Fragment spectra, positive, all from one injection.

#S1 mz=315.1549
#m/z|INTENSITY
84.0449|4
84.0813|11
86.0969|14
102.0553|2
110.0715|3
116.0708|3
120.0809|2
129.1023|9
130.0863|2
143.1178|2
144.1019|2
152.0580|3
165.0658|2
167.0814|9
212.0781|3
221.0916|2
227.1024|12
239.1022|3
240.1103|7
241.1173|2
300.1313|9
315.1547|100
Tentative composition C14H23N2O6+. (p = 0.58). Observed at 153 s.
Annotated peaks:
- 315.1547 C14H23N2O6+ precursor
- 300.1313 C13H20N2O6+•
- 240.1103 C11H16N2O4+•
- 239.1022 C11H15N2O4+
- 227.1024 C10H15N2O4+
- 221.0916 C11H13N2O3+
- 167.0814 C8H11N2O2+
- 165.0658 C8H9N2O2+
- 152.0580 C7H8N2O2+•
- 144.1019 C7H14NO2+
- 143.1178 C7H15N2O+
- 130.0863 C6H12NO2+
- 116.0708 C5H10NO2+
- 102.0553 C4H8NO2+
- 86.0969 C5H12N+
- 84.0813 C5H10N+
- 84.0449 C4H6NO+

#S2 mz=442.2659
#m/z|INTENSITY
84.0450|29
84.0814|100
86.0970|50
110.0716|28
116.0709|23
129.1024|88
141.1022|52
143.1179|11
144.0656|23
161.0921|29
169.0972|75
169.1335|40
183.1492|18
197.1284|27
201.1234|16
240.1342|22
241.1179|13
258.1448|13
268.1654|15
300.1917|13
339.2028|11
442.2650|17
Tentative composition C20H36N5O6+. (p = 0.56). Observed at 163 s.
Annotated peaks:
- 442.2650 C20H36N5O6+ precursor
- 339.2028 C16H27N4O4+
- 300.1917 C14H26N3O4+
- 268.1654 C13H22N3O3+
- 258.1448 C11H20N3O4+
- 241.1179 C11H17N2O4+
- 240.1342 C11H18N3O3+
- 201.1234 C9H17N2O3+
- 197.1284 C10H17N2O2+
- 183.1492 C10H19N2O+
- 169.1335 C9H17N2O+
- 169.0972 C8H13N2O2+
- 161.0921 C6H13N2O3+
- 144.0656 C6H10NO3+
- 143.1179 C7H15N2O+
- 141.1022 C7H13N2O+
- 116.0709 C5H10NO2+
- 110.0716 C5H8N3+
- 86.0970 C5H12N+
- 84.0814 C5H10N+
- 84.0450 C4H6NO+

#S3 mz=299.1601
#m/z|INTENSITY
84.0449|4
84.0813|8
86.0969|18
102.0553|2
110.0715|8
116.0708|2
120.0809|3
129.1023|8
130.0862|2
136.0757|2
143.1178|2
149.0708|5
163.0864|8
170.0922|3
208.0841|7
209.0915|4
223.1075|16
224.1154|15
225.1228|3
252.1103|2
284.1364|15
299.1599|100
Tentative composition C14H23N2O5+. This ion alone may not settle the call. (p = 0.76). Observed at 167 s.
Annotated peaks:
- 299.1599 C14H23N2O5+ precursor
- 284.1364 C13H20N2O5+•
- 252.1103 C12H16N2O4+•
- 225.1228 C11H17N2O3+
- 224.1154 C11H16N2O3+•
- 223.1075 C11H15N2O3+
- 209.0915 C10H13N2O3+
- 208.0841 C10H12N2O3+•
- 163.0864 C9H11N2O+
- 149.0708 C8H9N2O+
- 143.1178 C7H15N2O+
- 136.0757 C8H10NO+
- 130.0862 C6H12NO2+
- 116.0708 C5H10NO2+
- 102.0553 C4H8NO2+
- 86.0969 C5H12N+
- 84.0813 C5H10N+
- 84.0449 C4H6NO+

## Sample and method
Study organism: Lingulodinium
Mass spectrometer: Q Exactive
Run details: material: seawater dissolved organic matter (PPL extracted); setting: coastal pier, red tide bloom; method: positive mode
Title: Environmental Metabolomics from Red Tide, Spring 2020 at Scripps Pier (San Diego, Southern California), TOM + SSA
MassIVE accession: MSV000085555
